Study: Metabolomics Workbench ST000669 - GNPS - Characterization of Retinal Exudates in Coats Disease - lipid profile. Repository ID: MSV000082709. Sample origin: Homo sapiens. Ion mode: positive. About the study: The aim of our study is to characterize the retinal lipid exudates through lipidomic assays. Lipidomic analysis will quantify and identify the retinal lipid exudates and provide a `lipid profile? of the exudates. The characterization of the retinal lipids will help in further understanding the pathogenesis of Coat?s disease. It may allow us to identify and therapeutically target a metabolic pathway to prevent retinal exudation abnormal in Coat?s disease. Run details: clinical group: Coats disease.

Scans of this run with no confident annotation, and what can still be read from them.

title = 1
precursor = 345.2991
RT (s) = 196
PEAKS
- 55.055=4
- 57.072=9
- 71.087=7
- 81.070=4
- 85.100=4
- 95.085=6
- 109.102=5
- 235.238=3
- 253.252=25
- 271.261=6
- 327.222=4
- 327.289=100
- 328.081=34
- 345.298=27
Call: A weak lead: MG 17:0, C20H40O4, [M+H]+. Estimated probability 0.61.
Assigned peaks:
- 81.070 C6H9+
- 95.085 C7H11+
- 109.102 C8H13+
- 253.252 C17H33O+ (loss of C3H8O3)
- 271.261 C17H35O2+ (loss of C3H6O2)
- 327.289 C20H39O3+ (loss of H2O)
- 345.298 C20H41O4+ precursor

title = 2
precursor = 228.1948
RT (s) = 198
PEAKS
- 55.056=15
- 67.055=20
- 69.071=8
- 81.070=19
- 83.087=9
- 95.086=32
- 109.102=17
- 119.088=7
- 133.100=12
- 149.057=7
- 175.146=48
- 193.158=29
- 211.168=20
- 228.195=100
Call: The ion is C13H26NO2+. Class: Fatty Acyls. Estimated probability 1.00.
Assigned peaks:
- 67.055 C5H7+
- 81.070 C6H9+
- 95.086 C7H11+
- 109.102 C8H13+
- 133.100 C10H13+ (loss of C3H13NO2)
- 193.158 C13H21O+ (loss of H2O + NH3)
- 211.168 C13H23O2+ (loss of NH3)
- 228.195 C13H26NO2+ precursor

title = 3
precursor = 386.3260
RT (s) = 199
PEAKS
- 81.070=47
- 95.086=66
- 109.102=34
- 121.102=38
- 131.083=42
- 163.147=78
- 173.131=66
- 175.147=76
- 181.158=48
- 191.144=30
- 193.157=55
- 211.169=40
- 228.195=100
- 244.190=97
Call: Tentative formulas, best first: C22H44NO4+ (78% of fragment height). Assuming C22H44NO4+: peaks explained: 244.190 C13H26NO3+, 228.195 C13H26NO2+, 211.169 C13H23O2+, 193.157 C13H21O+, 191.144 C13H19O+, 181.158 C12H21O+, 175.147 C13H19+, 163.147 C12H19+, 121.102 C9H13+, 109.102 C8H13+, 95.086 C7H11+, 81.070 C6H9+.

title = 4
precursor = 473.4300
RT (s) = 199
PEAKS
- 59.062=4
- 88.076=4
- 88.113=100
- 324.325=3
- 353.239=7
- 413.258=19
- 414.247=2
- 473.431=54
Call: Low-mass fragments fit 88.113 C5H14N+. Tentative formulas, best first: C27H57N2O4+ (49% of fragment height).

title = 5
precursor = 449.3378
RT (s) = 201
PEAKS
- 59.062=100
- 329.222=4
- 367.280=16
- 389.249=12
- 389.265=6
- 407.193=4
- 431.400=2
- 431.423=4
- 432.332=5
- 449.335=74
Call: Ion formula probably C26H45N2O4+. This ion alone may not settle the call. Some main peaks are unassigned, so the spectrum may be mixed.

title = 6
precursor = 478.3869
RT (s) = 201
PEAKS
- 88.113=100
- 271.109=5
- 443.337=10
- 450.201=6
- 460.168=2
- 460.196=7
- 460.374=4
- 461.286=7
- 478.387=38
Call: Ion formula probably C29H52NO4+. A better scan would help confirm this. Estimated probability 0.85.
Assigned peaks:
- 88.113 C5H14N+
- 478.387 C29H52NO4+ precursor

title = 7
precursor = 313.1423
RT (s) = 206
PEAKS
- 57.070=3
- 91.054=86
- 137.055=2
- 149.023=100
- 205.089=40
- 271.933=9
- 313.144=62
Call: [M+H]+ of C19H20O4; probably Benzyl butyl phthalate, CCCCOC(=O)c1ccccc1C(=O)OCc1ccccc1 or a near isomer. Estimated probability 0.81.
Assigned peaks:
- 91.054 C7H7+
- 149.023 C8H5O3+
- 313.144 C19H21O4+ precursor
Possible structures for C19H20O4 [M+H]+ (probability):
- Benzyl butyl phthalate, CCCCOC(=O)c1ccccc1C(=O)OCc1ccccc1: 0.45
- other: 0.55

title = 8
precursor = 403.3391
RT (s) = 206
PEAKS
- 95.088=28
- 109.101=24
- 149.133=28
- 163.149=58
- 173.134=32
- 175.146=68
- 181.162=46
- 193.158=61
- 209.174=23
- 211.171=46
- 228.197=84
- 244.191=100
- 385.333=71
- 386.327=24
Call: Ion formula probably C23H47O5+. A better scan would help confirm this.

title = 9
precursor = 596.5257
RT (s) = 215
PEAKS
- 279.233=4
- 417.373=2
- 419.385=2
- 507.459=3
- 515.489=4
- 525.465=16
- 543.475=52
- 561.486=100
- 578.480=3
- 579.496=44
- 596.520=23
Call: Ion formula probably C36H70NO5+. Estimated probability 0.76.
Assigned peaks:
- 525.465 C36H61O2+ (loss of H9NO3)
- 543.475 C36H63O3+ (loss of 2 H2O + NH3)
- 561.486 C36H65O4+ (loss of H2O + NH3)
- 579.496 C36H67O5+ (loss of NH3)
- 596.520 C36H70NO5+ precursor

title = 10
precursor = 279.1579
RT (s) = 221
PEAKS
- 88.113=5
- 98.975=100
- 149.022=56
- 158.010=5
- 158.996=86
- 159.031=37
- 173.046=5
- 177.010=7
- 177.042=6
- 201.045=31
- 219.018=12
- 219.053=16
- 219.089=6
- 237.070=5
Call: Likely calcium adduct ion: CaC10H27N2O4+. Estimated probability 0.73.

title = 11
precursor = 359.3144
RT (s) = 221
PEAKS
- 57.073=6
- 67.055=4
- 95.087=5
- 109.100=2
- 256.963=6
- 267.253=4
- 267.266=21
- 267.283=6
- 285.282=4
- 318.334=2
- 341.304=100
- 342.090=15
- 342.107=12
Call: The ion is C21H43O4+. A better scan would help confirm this. Estimated probability 0.96.
Assigned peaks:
- 267.266 C18H35O+ (loss of C3H8O3)
- 341.304 C21H41O3+ (loss of H2O)

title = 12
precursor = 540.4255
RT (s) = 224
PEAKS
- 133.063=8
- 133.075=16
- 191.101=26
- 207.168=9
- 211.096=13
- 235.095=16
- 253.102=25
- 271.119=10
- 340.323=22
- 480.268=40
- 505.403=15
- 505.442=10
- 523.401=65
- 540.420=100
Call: Mass differences fit NH3 to 523.401.

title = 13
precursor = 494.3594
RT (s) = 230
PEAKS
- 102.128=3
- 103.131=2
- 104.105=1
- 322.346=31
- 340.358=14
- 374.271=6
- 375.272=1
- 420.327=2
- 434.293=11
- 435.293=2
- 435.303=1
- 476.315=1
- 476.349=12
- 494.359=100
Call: Probably LPE O-20:1, C25H52NO6P, as [M+H]+. Estimated probability 0.87.
Assigned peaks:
- 102.128 C6H16N+
- 322.346 C22H44N+
- 340.358 C22H46NO+
- 476.349 C25H51NO5P+ (loss of H2O)
- 494.359 C25H53NO6P+ precursor

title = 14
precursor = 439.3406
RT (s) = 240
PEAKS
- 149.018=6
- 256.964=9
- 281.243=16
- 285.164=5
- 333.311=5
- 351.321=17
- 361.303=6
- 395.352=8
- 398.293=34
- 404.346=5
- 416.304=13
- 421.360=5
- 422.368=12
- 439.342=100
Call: The ion is C26H47O5+. This ion alone may not settle the call.

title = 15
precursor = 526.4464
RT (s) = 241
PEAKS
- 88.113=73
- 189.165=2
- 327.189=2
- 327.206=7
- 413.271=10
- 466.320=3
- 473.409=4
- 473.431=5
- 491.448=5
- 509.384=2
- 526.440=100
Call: Low-mass fragments fit 88.113 C5H14N+. Tentative formulas, best first: C31H60NO5+ (47% of fragment height).

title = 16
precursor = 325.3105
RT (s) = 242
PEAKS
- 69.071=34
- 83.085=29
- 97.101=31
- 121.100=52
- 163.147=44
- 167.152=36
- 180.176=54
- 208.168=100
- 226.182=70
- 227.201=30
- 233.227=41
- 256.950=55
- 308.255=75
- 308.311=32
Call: Low-mass fragments fit 97.101 C7H13+, 83.085 C6H11+.

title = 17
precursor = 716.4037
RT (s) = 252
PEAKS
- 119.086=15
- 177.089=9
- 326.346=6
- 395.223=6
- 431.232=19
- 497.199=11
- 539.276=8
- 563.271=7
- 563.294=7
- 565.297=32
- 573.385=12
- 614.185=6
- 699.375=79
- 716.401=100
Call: Mass differences fit NH3 to 699.375. Low-mass fragments fit 119.086 C9H11+. Tentative formulas, best first: C42H55FN3O6+ (86% of fragment height).

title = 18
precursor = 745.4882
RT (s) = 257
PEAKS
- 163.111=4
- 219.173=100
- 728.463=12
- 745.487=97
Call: Tentatively CC(C)(C)c1cc(Cn2c(=O)n(Cc3cc(C(C)(C)C)c(O)c(C(C)(C)C)c3)c(=O)n(Cc3cc(C(C)(C)C)c(O)c(C(C)(C)C)c3)c2=O)ccc1O (C44H61N3O6, [M+NH4]+). Estimated probability 0.67.
Assigned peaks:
- 163.111 C11H15O+
- 219.173 C15H23O+
- 728.463 C44H62N3O6+ (loss of NH3)
- 745.487 C44H65N4O6+ precursor
Possible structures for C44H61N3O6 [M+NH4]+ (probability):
- CC(C)(C)c1cc(Cn2c(=O)n(Cc3cc(C(C)(C)C)c(O)c(C(C)(C)C)c3)c(=O)n(Cc3cc(C(C)(C)C)c(O)c(C(C)(C)C)c3)c2=O)ccc1O: 0.67
- other: 0.33

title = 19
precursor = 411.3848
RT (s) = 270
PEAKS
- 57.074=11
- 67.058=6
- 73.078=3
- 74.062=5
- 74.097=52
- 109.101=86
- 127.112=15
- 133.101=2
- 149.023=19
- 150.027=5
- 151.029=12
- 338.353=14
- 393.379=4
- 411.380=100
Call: Ion formula probably C26H51O3+. A better scan would help confirm this. Estimated probability 0.72.
Assigned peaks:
- 109.101 C8H13+
- 127.112 C8H15O+
- 411.380 C26H51O3+ precursor
Possible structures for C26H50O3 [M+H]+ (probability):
- octyl (Z,12R)-12-hydroxyoctadec-9-enoate, CCCCCCCCOC(=O)CCCCCCCC=CCC(O)CCCCCC: 0.06
- other: 0.94

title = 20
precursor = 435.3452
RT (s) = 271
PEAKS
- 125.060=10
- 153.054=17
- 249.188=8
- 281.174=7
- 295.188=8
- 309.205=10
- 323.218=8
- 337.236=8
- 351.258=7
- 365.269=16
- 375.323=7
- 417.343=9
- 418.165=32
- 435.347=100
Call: Ion formula probably C27H47O4+.

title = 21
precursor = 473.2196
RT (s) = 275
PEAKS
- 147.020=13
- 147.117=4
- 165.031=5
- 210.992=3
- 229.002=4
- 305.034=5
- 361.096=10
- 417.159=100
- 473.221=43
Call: Mass differences fit C4H8 to 417.159. Tentative formulas, best first: C23H39O6P2+ (97% of fragment height).

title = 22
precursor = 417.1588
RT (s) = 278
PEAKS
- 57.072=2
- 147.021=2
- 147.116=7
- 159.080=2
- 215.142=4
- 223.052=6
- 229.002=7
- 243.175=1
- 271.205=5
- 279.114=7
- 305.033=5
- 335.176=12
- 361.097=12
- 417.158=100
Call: [M+H]+ of C19H30O6P2, probably CC(C)(C)c1ccc(OP2OCC3(COP(O)OC3)CO2)c(C(C)(C)C)c1. Estimated probability 0.79.
Assigned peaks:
- 147.021 C5H8O3P+
- 147.116 C11H15+
- 159.080 C11H11O+
- 215.142 C15H19O+
- 223.052 C11H12O3P+
- 229.002 C5H11O6P2+ (piece *OP1OCC2(COP(O)OC2)CO1)
- 243.175 C17H23O+
- 305.033 C11H15O6P2+
- 335.176 C19H28O3P+ (loss of H3O3P)
- 361.097 C15H23O6P2+ (loss of C4H8)
- 417.158 C19H31O6P2+ precursor
Possible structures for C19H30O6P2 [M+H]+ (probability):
- CC(C)(C)c1ccc(OP2OCC3(COP(O)OC3)CO2)c(C(C)(C)C)c1: 0.79
- other: 0.21

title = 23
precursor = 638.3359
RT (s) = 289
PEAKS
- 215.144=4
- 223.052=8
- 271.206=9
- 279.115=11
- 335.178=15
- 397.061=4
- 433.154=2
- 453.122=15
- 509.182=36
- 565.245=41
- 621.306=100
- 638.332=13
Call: Ion formula probably C33H54NO7P2+. Estimated probability 0.59.
Assigned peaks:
- 215.144 C15H19O+
- 223.052 C11H12O3P+
- 271.206 C19H27O+
- 453.122 C21H27O7P2+
- 509.182 C25H35O7P2+
- 565.245 C29H43O7P2+ (loss of C4H11N)
- 621.306 C33H51O7P2+ (loss of NH3)
- 638.332 C33H54NO7P2+ precursor
Possible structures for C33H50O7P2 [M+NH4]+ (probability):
- CC(C)(C)c1ccc(OP2OCC3(CO2)COP(=O)(Oc2ccc(C(C)(C)C)cc2C(C)(C)C)OC3)c(C(C)(C)C)c1: 0.39
- other: 0.61

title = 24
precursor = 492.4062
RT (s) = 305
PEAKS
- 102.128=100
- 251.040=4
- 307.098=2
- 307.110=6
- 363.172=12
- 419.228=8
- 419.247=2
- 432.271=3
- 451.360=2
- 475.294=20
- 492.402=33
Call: Low-mass fragments fit 102.128 C6H16N+. Tentative formulas, best first: C30H54NO4+ (32% of fragment height).

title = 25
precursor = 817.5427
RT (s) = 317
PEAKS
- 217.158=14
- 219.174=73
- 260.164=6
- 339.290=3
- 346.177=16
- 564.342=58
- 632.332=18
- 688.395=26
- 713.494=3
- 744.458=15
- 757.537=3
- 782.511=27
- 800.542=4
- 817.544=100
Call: C48H73N4O7+; most likely C48H69N3O7 as [M+NH4]+. No structure assigned. Class: Benzene and substituted derivatives. Estimated probability 0.74.
Assigned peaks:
- 217.158 C15H21O+
- 219.174 C15H23O+
- 260.164 C16H22NO2+
- 339.290 C21H39O3+
- 346.177 C18H24N3O4+
- 564.342 C33H46N3O5+
- 632.332 C36H46N3O7+
- 688.395 C40H54N3O7+
- 744.458 C44H62N3O7+ (loss of C4H11N)
- 782.511 C48H68N3O6+ (loss of H2O + NH3)
- 817.544 C48H73N4O7+ precursor
Possible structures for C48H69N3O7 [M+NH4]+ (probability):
- CC(C)(C)c1cc(Cn2c(=O)n(Cc3cc(C(C)(C)C)c(O)c(C(C)(C)C)c3)c(=O)n(C(O)c3cc(C(C)(C)C)c(O)c(C(C)(C)C)c3)c2=O)cc(C(C)(C)C)c1O (in silico): 0.12
- CC(C)(C)c1cc(Cn2c(=O)n(Cc3cc(C(C)(C)C)c(O)c(C(C)(C)C)c3)c(=O)n(Cc3cc(C(C)(C)C)c(O)c(C(C)(C)CO)c3)c2=O)cc(C(C)(C)C)c1O (in silico): 0.04
- other: 0.84

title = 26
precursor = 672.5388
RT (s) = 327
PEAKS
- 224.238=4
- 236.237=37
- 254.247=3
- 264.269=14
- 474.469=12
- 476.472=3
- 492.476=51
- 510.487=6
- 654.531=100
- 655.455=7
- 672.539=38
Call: Probably HexCer 32:1;O2, C38H73NO8, as [M+H]+. Estimated probability 0.78.
Assigned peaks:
- 224.238 C15H30N+
- 236.237 C16H30N+
- 264.269 C18H34N+
- 474.469 C32H60NO+
- 492.476 C32H62NO2+
- 510.487 C32H64NO3+
- 654.531 C38H72NO7+ (loss of H2O)
- 672.539 C38H74NO8+ precursor

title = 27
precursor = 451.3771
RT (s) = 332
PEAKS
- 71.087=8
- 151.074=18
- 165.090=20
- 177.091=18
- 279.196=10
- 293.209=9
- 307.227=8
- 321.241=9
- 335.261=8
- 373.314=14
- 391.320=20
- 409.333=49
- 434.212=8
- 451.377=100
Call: Mass differences fit C3H6 to 409.333. Tentative formulas, best first: C28H51O4+ (62% of fragment height). The first would be C28H50O4 as [M+H]+. Assuming C28H51O4+: fragment formulas: 409.333 C25H45O4+, 391.320 C25H43O3+, 321.241 C20H33O3+, 307.227 C19H31O3+, 293.209 C18H29O3+, 279.196 C17H27O3+, 177.091 C11H13O2+, 165.090 C10H13O2+, 151.074 C9H11O2+.

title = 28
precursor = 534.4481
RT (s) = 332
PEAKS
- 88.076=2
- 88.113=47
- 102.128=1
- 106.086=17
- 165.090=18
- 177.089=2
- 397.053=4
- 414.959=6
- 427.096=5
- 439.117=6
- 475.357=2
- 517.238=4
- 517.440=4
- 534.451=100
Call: Low-mass fragments fit 106.086 C4H12NO2+. Tentative formulas, best first: C33H60NO4+ (29% of fragment height).

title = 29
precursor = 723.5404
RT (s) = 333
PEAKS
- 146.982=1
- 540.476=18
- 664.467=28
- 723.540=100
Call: A weak lead: SM 34:2;O2, C39H77N2O6P, [M+Na]+. Estimated probability 0.55.
Assigned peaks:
- 664.467 C36H68NNaO6P+ (loss of C3H9N)
- 723.540 C39H77N2NaO6P+ precursor
